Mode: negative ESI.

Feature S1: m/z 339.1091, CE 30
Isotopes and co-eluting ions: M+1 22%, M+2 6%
74.883:27% / 88.095:32% / 89.025:41% "C3H5O3-" / 159.046:100% "C10H7O2- (loss of C6H12O6)"
Identity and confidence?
Ion C16H19O8-, likely [M-H]- of C16H20O8; structure open. (p = 0.79). Retention 3.6 min.
Chance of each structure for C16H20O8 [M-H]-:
- O=C1CCC(OC2OC(CO)C(O)C(O)C2O)c2c(O)cccc21 (0.28)
- O=C1CCC(OC2OC(CO)C(O)C(O)C2O)c2cc(O)ccc21 (0.09)
- OCC1OC(OC2(O)CC=Cc3cccc(O)c32)C(O)C(O)C1O (0.05)
- CC1=CC(OC2OC(CO)C(O)C(O)C2O)Oc2cc(O)ccc21 (0.04)
- something else (0.54)

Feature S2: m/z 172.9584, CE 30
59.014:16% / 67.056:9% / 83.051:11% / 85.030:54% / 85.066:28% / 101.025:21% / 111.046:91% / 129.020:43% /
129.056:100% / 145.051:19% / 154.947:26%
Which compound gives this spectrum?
Not annotated. The spectrum may be mixed. Retention 3.6 min.

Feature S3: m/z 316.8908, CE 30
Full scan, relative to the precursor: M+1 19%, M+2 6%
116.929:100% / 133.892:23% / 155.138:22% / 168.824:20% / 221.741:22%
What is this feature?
Reads as inorganic or metal-containing ion. (p = 0.65). Retention 3.6 min.

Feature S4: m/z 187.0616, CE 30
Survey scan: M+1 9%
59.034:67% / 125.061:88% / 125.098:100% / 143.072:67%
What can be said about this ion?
Ion C8H11O5-, likely [M-H]- of C8H12O5; structure open. Some main peaks are unassigned, so the spectrum may be mixed. Retention 3.6 min.

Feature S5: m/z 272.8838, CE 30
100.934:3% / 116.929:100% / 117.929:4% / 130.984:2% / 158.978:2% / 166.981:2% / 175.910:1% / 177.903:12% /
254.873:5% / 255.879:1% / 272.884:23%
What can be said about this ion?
Reads as inorganic or metal-containing ion. (p = 0.80). Retention 3.6 min.

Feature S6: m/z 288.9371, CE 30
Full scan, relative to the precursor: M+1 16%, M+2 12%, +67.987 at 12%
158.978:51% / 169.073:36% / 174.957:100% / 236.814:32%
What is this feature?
Reads as inorganic or metal-containing ion. (p = 0.65). Retention 3.6 min.

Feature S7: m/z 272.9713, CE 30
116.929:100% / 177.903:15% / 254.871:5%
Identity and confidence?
Reads as inorganic or metal-containing ion. (p = 0.80) The spectrum may be mixed. Retention 3.6 min.

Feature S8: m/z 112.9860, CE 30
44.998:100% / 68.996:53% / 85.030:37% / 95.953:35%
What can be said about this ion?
Composition C2F3O2-; not identified further. Some main peaks are unassigned, so the spectrum may be mixed. Retention 3.6 min.

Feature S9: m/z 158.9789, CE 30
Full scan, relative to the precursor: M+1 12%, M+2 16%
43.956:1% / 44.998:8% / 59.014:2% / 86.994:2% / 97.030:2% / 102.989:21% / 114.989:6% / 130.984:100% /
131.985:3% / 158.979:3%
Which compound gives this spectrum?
Reads as magnesium adduct ion (MgC3H3O6-). (p = 0.86). Retention 3.6 min.

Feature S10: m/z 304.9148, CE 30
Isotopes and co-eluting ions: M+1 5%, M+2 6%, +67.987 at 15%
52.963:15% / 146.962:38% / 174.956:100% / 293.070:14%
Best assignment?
Reads as inorganic or metal-containing ion. (p = 0.65). Retention 3.6 min.

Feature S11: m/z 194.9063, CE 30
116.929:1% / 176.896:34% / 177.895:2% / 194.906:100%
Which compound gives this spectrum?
Reads as inorganic or metal-containing ion. (p = 0.80). Retention 3.6 min.

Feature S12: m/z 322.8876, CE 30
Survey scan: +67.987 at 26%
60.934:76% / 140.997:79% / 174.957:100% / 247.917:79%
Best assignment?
Reads as inorganic or metal-containing ion. (p = 0.65). Retention 3.6 min.

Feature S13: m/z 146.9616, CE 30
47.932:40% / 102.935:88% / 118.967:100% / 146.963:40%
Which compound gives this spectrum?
Reads as inorganic or metal-containing ion. A better scan would help confirm this. (p = 0.78). Retention 3.6 min.

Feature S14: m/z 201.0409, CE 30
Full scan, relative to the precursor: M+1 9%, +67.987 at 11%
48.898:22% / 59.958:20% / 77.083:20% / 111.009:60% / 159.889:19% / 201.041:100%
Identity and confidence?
Ion C8H9O6-, likely [M-H]- of C8H10O6; structure open. Retention 3.6 min.

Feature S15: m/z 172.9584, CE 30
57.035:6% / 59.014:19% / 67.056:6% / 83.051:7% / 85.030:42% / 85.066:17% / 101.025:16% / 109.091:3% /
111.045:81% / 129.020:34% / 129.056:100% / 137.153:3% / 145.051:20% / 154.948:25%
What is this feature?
Unknown. The spectrum may be mixed. Retention 3.6 min.

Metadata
Source: Staphylococcus xylosus
Mass spectrometer: Thermo Orbitrap Exploris 120
Material: sterilized milk culture
Treatment: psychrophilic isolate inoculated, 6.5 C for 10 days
Strain: isolate E63
Method: negative ion mode
Group: psychrophile
Run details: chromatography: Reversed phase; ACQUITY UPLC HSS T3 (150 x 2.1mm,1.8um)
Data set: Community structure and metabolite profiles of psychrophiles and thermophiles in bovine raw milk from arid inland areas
